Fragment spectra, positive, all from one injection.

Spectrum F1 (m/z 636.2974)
101.0718 (15) [C4H9N2O+]
118.0859 (32) [C5H12NO2+]
120.0805 (46) [C8H10N+]
130.0659 (25) [C9H8N+]
158.0570 (16)
213.1233 (19) [C10H17N2O3+]
217.0948 (38)
229.1166 (24) [C10H17N2O4+]
230.1135 (17)
231.0966 (15) [C9H15N2O5+]
234.1227 (100) [C12H16N3O2+]
235.1262 (29)
241.0803 (15) [C10H13N2O5+]
242.0814 (16) [C14H12NO3+]
244.1234 (16) [C5H18N5O6+]
245.0905 (28) [C13H13N2O3+]
262.1172 (40) [C13H16N3O3+]
269.1232 (15)
276.1320 (22)
318.1469 (16)
338.1143 (17)
340.1461 (25) [C10H22N5O8+]
356.1237 (17) [C18H18N3O5+]
357.1745 (35)
375.1844 (28)
390.1725 (54)
405.1722 (18)
520.2161 (19)
Which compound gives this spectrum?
Best ion formula, uncertain: C28H42N7O10+. Estimated probability 0.54. Retention 3.2 min.

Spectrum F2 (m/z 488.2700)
102.0553 (27) [C4H8NO2+]
120.0803 (31) [C8H10N+]
129.1031 (24) [C6H13N2O+]
132.0999 (21)
141.1053 (31)
155.1159 (23)
157.0957 (22)
183.1128 (51) [C9H15N2O2+]
197.1257 (38) [C8H15N5O+•]
199.0694 (33)
200.1378 (100) [C9H18N3O2+]
201.1238 (24) [C9H17N2O3+]
211.1068 (21) [C10H15N2O3+]
213.0867 (26) [C9H13N2O4+]
215.1386 (22) [C10H19N2O3+]
216.0979 (23) [C8H14N3O4+]
227.0679 (24) [C12H9N3O2+•]
228.1332 (68) [C10H18N3O3+]
229.1168 (24) [C10H17N2O4+]
229.1466 (27) [C15H19NO+•]
230.1124 (62) [C9H16N3O4+]
243.1314 (43) [C9H17N5O3+•]
244.0932 (48) [C9H14N3O5+]
245.0847 (21)
256.1614 (27) [C7H22N5O5+]
272.1560 (22) [C7H22N5O6+]
341.1519 (20)
357.1750 (39) [C15H25N4O6+]
Annotation?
C21H38N5O8+; most likely C21H37N5O8 as [M+H]+. No structure assigned. A better scan would help confirm this. Estimated probability 0.77. Retention 3.1 min.

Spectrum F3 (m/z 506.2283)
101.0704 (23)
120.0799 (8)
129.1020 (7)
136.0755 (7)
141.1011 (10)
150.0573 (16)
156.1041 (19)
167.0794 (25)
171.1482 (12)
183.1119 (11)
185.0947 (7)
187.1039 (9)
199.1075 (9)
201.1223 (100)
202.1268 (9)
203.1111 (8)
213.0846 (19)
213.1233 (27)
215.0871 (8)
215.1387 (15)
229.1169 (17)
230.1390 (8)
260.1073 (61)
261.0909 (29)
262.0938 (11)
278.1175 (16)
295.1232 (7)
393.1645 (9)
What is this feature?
Low-mass fragments fit 120.0799 C8H10N+, 101.0704 C4H9N2O+. Retention 3.1 min.

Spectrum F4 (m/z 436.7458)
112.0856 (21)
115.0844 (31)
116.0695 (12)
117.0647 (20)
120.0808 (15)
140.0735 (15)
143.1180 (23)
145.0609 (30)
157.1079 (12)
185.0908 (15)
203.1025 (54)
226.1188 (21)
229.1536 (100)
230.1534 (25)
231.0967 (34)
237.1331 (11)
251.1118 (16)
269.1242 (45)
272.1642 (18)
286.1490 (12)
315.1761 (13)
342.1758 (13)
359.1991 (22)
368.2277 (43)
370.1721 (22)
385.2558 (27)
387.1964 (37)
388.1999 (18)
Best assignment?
Low-mass fragments fit 143.1180 C7H15N2O+, 120.0808 C8H10N+, 117.0647 C4H9N2O2+, 116.0695 C5H10NO2+. Retention 3.3 min.

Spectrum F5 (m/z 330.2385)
91.0539 (9) [C7H7+]
95.0867 (5)
105.0658 (4)
107.0494 (7) [C7H7O+]
118.0647 (4) [C8H8N+]
119.0477 (17) [C6H5N3+•]
120.0813 (21) [C8H10N+]
121.0634 (5)
136.0761 (100) [C8H10NO+]
137.0780 (11)
146.0611 (7)
156.0756 (4)
173.1297 (6)
185.1655 (27) [C10H21N2O+]
186.1689 (5)
203.0633 (4)
204.0677 (4)
213.1626 (8)
215.1397 (6) [C10H19N2O3+]
217.1564 (9)
231.0579 (7)
231.1682 (8) [C11H23N2O3+]
245.1048 (8)
246.1156 (4)
270.1516 (5)
288.1504 (10)
301.1842 (4)
314.1260 (5)
Which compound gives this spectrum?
C16H32N3O4+; most likely C16H31N3O4 as [M+H]+. No structure assigned. A better scan would help confirm this. Estimated probability 0.89. Retention 3.0 min.
Ranked candidates for C16H31N3O4 [M+H]+: 0.20 Leu-Val-Val, CC(C)CC(N)C(=O)NC(C(=O)NC(C(=O)O)C(C)C)C(C)C; 0.12 Ile-Val-Val, CCC(C)C(N)C(=O)NC(C(=O)NC(C(=O)O)C(C)C)C(C)C; 0.06 Val-Ile-Val, CCC(C)C(NC(=O)C(N)C(C)C)C(=O)NC(C(=O)O)C(C)C; 0.04 Val-Leu-Val, CC(C)CC(NC(=O)C(N)C(C)C)C(=O)NC(C(=O)O)C(C)C; 0.58 other

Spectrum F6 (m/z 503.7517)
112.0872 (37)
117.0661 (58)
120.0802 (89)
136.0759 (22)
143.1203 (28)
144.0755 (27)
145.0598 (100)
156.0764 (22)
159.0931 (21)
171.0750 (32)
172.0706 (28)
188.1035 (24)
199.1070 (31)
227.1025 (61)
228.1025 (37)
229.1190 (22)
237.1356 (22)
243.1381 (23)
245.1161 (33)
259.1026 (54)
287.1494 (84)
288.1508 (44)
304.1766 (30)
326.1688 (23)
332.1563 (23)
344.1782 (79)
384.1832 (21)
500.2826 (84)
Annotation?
Low-mass fragments fit 172.0706 C6H10N3O3+, 145.0598 C5H9N2O3+, 144.0755 C5H10N3O2+, 136.0759 C8H10NO+, 120.0802 C8H10N+. Retention 3.5 min.

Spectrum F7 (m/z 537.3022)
127.0853 (14)
129.0657 (13) [C5H9N2O2+]
155.0819 (100) [C7H11N2O2+]
172.1127 (21) [C12H14N+]
173.0906 (51)
183.1481 (79) [C10H19N2O+]
187.1435 (13) [C9H19N2O2+]
202.0809 (12) [C7H12N3O4+]
211.1425 (26) [C11H19N2O2+]
212.1008 (28)
215.1323 (13)
240.1681 (23) [C10H20N6O+•]
252.1334 (32) [C12H18N3O3+]
259.0965 (13)
268.1687 (15) [C18H22NO+]
269.1809 (13) [C9H25N4O5+]
297.1927 (13)
325.1899 (23) [C20H25N2O2+]
329.1822 (13) [C14H25N4O5+]
337.2217 (63)
338.2181 (19)
365.2135 (30) [C13H29N6O6+]
383.2278 (44) [C18H31N4O5+]
394.2445 (15) [C19H32N5O4+]
422.2364 (25) [C20H32N5O5+]
426.2348 (19)
440.2411 (26)
537.3017 (63) [C25H41N6O7+ (precursor)]
Identity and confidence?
Tentatively CCC(C)C(NC(=O)C1CCCN1C(=O)CNC(=O)C1CCCN1)C(=O)NCC(=O)N1CCCC1C(=O)O or a related isomer (C25H40N6O7, [M+H]+). Estimated probability 0.52. Retention 3.1 min.
Ranked candidates for C25H40N6O7 [M+H]+: 0.29 CCC(C)C(NC(=O)C1CCCN1C(=O)CNC(=O)C1CCCN1)C(=O)NCC(=O)N1CCCC1C(=O)O; 0.07 CC(C)CC(NC(=O)C1CCCN1C(=O)CNC(=O)C1CCCN1)C(=O)NCC(=O)N1CCCC1C(=O)O (in silico); 0.64 other

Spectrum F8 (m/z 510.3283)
110.0730 (3)
147.1113 (3)
158.0921 (4)
171.1508 (3)
173.1260 (4)
174.1322 (3)
181.0910 (4)
185.1648 (6) [C10H21N2O+]
186.0878 (4)
187.0712 (4)
187.1077 (89) [C8H15N2O3+]
188.1100 (5)
195.1119 (9) [C10H15N2O2+]
199.1052 (6)
199.1796 (14) [C11H23N2O+]
213.1222 (13) [C10H17N2O3+]
213.1537 (3)
214.1234 (3)
227.1024 (3)
227.1762 (9) [C12H23N2O2+]
228.1760 (3)
244.1248 (4) [C5H18N5O6+]
258.1487 (3)
284.1596 (100) [C13H22N3O4+]
285.1632 (19)
286.1624 (5)
324.2166 (3)
338.1351 (3)
What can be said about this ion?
Best ion formula, uncertain: C25H44N5O6+. Estimated probability 0.52. Retention 3.4 min.

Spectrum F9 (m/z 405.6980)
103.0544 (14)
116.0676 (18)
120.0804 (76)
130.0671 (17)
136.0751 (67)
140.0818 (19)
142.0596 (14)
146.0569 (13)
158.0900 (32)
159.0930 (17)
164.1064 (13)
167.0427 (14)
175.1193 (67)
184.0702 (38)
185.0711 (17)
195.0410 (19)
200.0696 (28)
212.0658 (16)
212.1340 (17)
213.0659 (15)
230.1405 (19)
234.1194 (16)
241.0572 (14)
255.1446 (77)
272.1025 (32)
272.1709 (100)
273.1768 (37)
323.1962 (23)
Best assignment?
Low-mass fragments fit 142.0596 C5H8N3O2+, 120.0804 C8H10N+, 103.0544 C8H7+. Retention 2.9 min.

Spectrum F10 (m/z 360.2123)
102.0552 (26) [C4H8NO2+]
110.0694 (23)
116.0697 (8) [C5H10NO2+]
126.0566 (7)
129.0663 (12) [C5H9N2O2+]
132.1013 (24) [C6H14NO2+]
137.1021 (8)
156.1062 (7)
169.1317 (9)
173.1073 (7) [C11H13N2+]
183.1107 (29)
195.0871 (10) [C7H15O6+]
197.1288 (100) [C10H17N2O2+]
198.1283 (17) [C14H16N+]
201.1231 (81) [C9H17N2O3+]
202.1284 (10)
211.0954 (8) [C11H15O4+]
215.1402 (14) [C13H17N3+•]
216.1386 (7) [C14H18NO+]
217.1385 (7)
225.1363 (7)
229.1170 (14) [C10H17N2O4+]
230.1176 (8) [C14H16NO2+]
243.1341 (46) [C11H19N2O4+]
243.1742 (9)
244.1352 (7)
261.1038 (7)
294.1584 (14) [C15H22N2O4+•]
Annotation?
Best ion formula, uncertain: C16H30N3O6+. Estimated probability 0.81. Retention 2.9 min.
Ranked candidates for C16H29N3O6 [M+H]+: 0.08 Val-Glu-Ile, CCC(C)C(NC(=O)C(CCC(=O)O)NC(=O)C(N)C(C)C)C(=O)O; 0.07 Val-Glu-Leu, CC(C)CC(NC(=O)C(CCC(=O)O)NC(=O)C(N)C(C)C)C(=O)O; 0.07 Leu-Glu-Val, CC(C)CC(N)C(=O)NC(CCC(=O)O)C(=O)NC(C(=O)O)C(C)C; 0.05 CCCC(N)C(=O)NC(CCC(=O)O)C(=O)NC(C(=O)O)C(C)CC (in silico); 0.73 other

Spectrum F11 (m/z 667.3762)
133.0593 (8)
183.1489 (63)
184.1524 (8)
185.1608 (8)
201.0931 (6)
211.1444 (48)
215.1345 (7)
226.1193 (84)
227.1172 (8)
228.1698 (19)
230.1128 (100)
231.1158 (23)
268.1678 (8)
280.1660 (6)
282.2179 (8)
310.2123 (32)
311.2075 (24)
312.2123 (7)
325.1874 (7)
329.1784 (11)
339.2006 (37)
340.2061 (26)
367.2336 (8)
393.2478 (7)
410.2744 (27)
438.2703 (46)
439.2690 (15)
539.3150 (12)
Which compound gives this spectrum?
Unknown. Retention 3.1 min.

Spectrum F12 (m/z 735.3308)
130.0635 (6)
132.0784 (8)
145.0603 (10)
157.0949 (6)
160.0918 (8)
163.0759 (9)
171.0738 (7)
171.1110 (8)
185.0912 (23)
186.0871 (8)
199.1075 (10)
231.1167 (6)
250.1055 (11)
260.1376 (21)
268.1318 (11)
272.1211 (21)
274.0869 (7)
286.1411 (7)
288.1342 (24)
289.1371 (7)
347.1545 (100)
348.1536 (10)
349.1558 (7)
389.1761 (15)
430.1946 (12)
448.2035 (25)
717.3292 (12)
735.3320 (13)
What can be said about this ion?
No annotation. Retention 3.0 min.

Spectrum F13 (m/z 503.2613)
115.0502 (20) [C4H7N2O2+]
129.1019 (25) [C6H13N2O+]
130.0639 (33) [C9H8N+]
130.0859 (19) [C6H12NO2+]
136.0784 (21)
159.0900 (74)
160.0905 (23)
170.0608 (37) [C11H8NO+]
173.0931 (27) [C10H11N3+•]
186.0867 (50) [C7H12N3O3+]
187.0760 (75) [C12H11O2+]
187.1426 (24)
188.0677 (27)
200.1409 (31)
201.1338 (24) [C8H17N4O2+]
204.0956 (45)
205.0977 (28) [C11H13N2O2+]
211.1030 (18) [C5H15N4O5+]
229.1162 (17)
230.1323 (24)
242.1489 (24) [C11H20N3O3+]
255.1477 (58) [C16H19N2O+]
256.1497 (26)
272.1760 (73) [C16H22N3O+]
273.1732 (50) [C17H23NO2+•]
283.1396 (21) [C12H19N4O4+]
300.1678 (18)
302.1476 (100)
What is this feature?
C24H35N6O6+; most likely C24H34N6O6 as [M+H]+. No structure assigned. Class: Polypeptides. A better scan would help confirm this. Estimated probability 0.92. Retention 3.4 min.
Ranked candidates for C24H34N6O6 [M+H]+: 0.13 CC(C)CC(NC(=O)C(N)Cc1c[nH]c2ccccc12)C(=O)NC(CCC(N)=O)C(=O)NCC(=O)O (in silico); 0.05 CCC(C)C(NC(=O)C(N)Cc1c[nH]c2ccccc12)C(=O)NC(CCC(N)=O)C(=O)NCC(=O)O (in silico); 0.82 other

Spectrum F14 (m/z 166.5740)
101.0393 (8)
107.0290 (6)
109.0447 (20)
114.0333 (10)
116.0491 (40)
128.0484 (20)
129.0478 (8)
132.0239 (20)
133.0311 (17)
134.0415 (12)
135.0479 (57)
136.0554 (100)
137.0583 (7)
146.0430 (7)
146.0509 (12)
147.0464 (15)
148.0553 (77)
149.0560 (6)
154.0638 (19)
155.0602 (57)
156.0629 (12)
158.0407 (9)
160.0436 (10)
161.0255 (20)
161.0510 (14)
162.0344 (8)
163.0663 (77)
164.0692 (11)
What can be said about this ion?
Unassigned. Retention 3.4 min.

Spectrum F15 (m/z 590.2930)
102.0566 (17)
130.0661 (29)
140.0863 (22)
159.0913 (71) [C10H11N2+]
169.0579 (21)
169.0953 (16) [C6H11N5O+•]
170.0572 (38)
186.0872 (28) [C7H12N3O3+]
186.1241 (18) [C8H16N3O2+]
187.0835 (31)
190.0910 (18)
200.1413 (34)
225.1200 (17)
242.1495 (32) [C11H20N3O3+]
245.0757 (19)
255.1459 (57)
256.0911 (33) [C10H14N3O5+]
272.1758 (100) [C16H22N3O+]
273.1185 (90) [C10H17N4O5+]
273.1772 (32)
274.1010 (28)
284.1531 (19) [C17H20N2O2+•]
286.1387 (17)
291.1307 (55)
300.1689 (57) [C17H22N3O2+]
428.2254 (40)
573.2632 (21) [C27H37N6O8+]
590.2857 (20) [C27H40N7O8+ (precursor)]
Annotation?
Best ion formula, uncertain: C27H40N7O8+. Estimated probability 0.52. Retention 3.1 min.

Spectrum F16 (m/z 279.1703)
91.0545 (2)
103.0541 (18) [C8H7+]
110.0695 (3)
120.0807 (100) [C8H10N+]
121.0831 (10)
129.0986 (2)
130.0658 (2)
149.0217 (5)
209.1257 (2)
218.1051 (2)
234.1306 (2)
Identity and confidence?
Tentatively 2-[[(2S)-2-amino-3-phenylpropanoyl]amino]hexanoic acid, CCCCC(NC(=O)C(N)Cc1ccccc1)C(=O)O or a related isomer (C15H22N2O3, [M+H]+). Class: Carboxylic acids and derivatives. Estimated probability 0.52. Retention 3.0 min.

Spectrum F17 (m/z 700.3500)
102.0508 (3)
133.0607 (9) [C4H9N2O3+]
138.0536 (6)
185.1637 (3)
213.0865 (16)
213.1588 (3)
230.1129 (100)
231.1136 (17)
232.1190 (6)
241.0801 (8)
259.0918 (52)
260.0978 (12)
261.1004 (5)
287.1382 (3)
326.1723 (5)
327.1690 (4)
329.1789 (6)
344.1785 (4)
354.1655 (12)
355.1698 (4)
357.1549 (3)
372.1750 (43)
373.1737 (10)
374.1876 (4)
443.2516 (4)
471.2401 (11)
472.2390 (5)
700.3402 (4)
Identity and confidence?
Tentatively CCC(C)C(NC(=O)C(CCC(=O)O)NC(=O)C(N)CCC(=O)O)C(=O)NC(C(=O)N1CCCC1C(=O)NC(CC(N)=O)C(=O)O)C(C)C or a related isomer (C30H49N7O12, [M+H]+). Estimated probability 0.52. Retention 3.0 min.
Ranked candidates for C30H49N7O12 [M+H]+: 0.33 CCC(C)C(NC(=O)C(CCC(=O)O)NC(=O)C(N)CCC(=O)O)C(=O)NC(C(=O)N1CCCC1C(=O)NC(CC(N)=O)C(=O)O)C(C)C; 0.67 other

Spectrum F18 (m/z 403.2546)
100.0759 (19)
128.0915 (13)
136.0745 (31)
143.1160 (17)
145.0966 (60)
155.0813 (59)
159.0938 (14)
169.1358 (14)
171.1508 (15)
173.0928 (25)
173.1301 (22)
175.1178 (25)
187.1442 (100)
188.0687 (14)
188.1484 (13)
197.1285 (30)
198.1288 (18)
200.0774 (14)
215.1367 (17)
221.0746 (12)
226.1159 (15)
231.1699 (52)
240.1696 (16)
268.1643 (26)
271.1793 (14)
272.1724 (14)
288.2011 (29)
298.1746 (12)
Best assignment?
Low-mass fragments fit 145.0966 C6H13N2O2+. Retention 2.9 min.

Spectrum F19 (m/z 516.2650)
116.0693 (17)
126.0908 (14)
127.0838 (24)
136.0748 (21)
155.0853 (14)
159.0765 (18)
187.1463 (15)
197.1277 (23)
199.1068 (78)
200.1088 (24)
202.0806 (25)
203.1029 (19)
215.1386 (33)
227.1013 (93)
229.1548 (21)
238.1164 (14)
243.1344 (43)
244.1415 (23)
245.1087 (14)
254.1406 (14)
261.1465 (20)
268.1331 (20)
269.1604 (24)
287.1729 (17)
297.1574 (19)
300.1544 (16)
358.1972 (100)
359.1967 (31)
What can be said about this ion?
Low-mass fragments fit 155.0853 C12H11+, 116.0693 C5H10NO2+. Retention 3.1 min.

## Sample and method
Organisms in the study include: Homo sapiens, Rattus norvegicus
MS platform: maXis
Preparation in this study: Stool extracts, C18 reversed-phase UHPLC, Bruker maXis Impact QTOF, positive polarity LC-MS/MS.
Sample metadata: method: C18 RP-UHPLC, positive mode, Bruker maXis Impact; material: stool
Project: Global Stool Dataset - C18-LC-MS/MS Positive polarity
